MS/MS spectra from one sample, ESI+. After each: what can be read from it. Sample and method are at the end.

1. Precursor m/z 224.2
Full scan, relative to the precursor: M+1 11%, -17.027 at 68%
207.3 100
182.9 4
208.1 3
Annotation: Ion formula probably C10H26NO4+. Another ion of the same compound would help confirm this. RT 25.0 min. Energy setting: 35.

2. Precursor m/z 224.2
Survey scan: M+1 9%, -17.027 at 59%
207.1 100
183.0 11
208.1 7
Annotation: Ion formula probably C10H26NO4+. Another ion of the same compound would help confirm this. RT 25.2 min. Energy setting: 35.

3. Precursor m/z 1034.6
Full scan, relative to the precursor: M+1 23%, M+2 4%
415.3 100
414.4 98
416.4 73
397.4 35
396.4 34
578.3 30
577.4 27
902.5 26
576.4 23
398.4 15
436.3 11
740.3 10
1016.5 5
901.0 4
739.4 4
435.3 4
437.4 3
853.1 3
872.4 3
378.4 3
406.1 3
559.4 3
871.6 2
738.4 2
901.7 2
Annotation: Likely formula C50H85NO22 ([M+H-H2O]+, ion C50H84NO21+). This scan alone may not settle the call. RT 21.4 min. Energy setting: 35.
Possible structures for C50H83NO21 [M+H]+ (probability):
- Tomatine, CC1CCC2(NC1)OC1CC3C4CCC5CC(OC6OC(CO)C(OC7OC(CO)C(O)C(OC8OCC(O)C(O)C8O)C7OC7OC(CO)C(O)C(O)C7O)C(O)C6O)CCC5(C)C4CCC3(C)C1C2C 0.19
- not listed 0.81

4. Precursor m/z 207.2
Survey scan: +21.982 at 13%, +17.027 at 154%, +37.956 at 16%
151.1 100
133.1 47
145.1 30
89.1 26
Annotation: Ion formula probably C10H23O4+. This scan alone may not settle the call. RT 25.1 min. Energy setting: 35.

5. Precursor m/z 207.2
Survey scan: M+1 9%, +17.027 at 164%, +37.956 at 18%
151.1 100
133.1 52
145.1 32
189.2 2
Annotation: Ion formula probably C10H23O4+. This scan alone may not settle the call. RT 25.1 min. Energy setting: 35.

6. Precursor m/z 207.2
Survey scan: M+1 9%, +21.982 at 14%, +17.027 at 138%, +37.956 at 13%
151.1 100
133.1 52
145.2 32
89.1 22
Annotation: Ion formula probably C10H23O4+. This scan alone may not settle the call. RT 25.1 min. Energy setting: 35.

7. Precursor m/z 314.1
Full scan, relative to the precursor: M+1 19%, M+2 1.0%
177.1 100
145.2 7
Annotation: Tentatively feruloyltyramine, COc1cc(C=CC(=O)NCCc2ccc(O)cc2)ccc1O or a related isomer (C18H19NO4, [M+H]+). RT 26.1 min. Energy setting: 35.
Possible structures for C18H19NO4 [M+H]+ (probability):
- feruloyltyramine, COc1cc(C=CC(=O)NCCc2ccc(O)cc2)ccc1O 0.26
- COc1ccc(C=CC(=O)NCCc2ccc(O)cc2)cc1O 0.07
- not listed 0.67

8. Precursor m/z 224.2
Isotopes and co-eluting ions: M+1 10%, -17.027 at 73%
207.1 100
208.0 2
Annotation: Ion formula probably C10H26NO4+. Another ion of the same compound would help confirm this. RT 25.1 min. Energy setting: 35.

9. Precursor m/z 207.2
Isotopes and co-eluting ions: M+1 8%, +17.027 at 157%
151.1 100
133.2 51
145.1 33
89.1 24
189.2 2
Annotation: Ion formula probably C10H23O4+. This scan alone may not settle the call. RT 25.2 min. Energy setting: 35.

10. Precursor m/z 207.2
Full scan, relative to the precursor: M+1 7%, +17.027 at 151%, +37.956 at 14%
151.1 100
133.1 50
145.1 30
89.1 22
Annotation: Ion formula probably C10H23O4+. This scan alone may not settle the call. RT 25.0 min. Energy setting: 35.

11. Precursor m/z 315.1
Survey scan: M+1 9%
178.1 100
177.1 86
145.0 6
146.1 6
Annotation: Ion formula probably C18H20NO4+. What was isolated is the M+1 isotope of that ion. RT 26.2 min. Energy setting: 35.

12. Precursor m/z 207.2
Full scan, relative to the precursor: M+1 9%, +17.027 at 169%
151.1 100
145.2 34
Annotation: Ion formula probably C10H23O4+. This scan alone may not settle the call. RT 25.0 min. Energy setting: 35.

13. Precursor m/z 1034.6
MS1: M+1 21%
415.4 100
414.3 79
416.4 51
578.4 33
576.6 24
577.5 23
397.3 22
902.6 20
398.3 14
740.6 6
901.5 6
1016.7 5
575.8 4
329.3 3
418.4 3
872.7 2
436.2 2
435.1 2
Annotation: Ion formula probably C50H84NO21+. This scan alone may not settle the call. RT 21.3 min. Energy setting: 35.

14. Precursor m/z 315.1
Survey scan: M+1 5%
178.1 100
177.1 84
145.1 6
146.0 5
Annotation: Likely feruloyltyramine, COc1cc(C=CC(=O)NCCc2ccc(O)cc2)ccc1O or a close isomer (C18H19NO4, [M+H]+). What was isolated is the M+1 isotope of that ion. RT 26.2 min. Energy setting: 35.

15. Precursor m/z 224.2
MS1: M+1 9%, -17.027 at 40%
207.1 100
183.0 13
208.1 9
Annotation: Ion formula probably C10H26NO4+. Another ion of the same compound would help confirm this. RT 25.2 min. Energy setting: 35.

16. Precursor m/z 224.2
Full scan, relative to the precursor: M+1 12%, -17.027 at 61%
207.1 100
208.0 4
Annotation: Ion formula probably C10H26NO4+. Another ion of the same compound would help confirm this. RT 25.1 min. Energy setting: 35.

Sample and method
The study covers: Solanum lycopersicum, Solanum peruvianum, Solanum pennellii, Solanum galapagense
Instrument: LTQ-FT (Thermo Fisher Scientific)
Run details: tissue: fruit; cultivar: LA1777; organism: Solanum habrochaites
Study: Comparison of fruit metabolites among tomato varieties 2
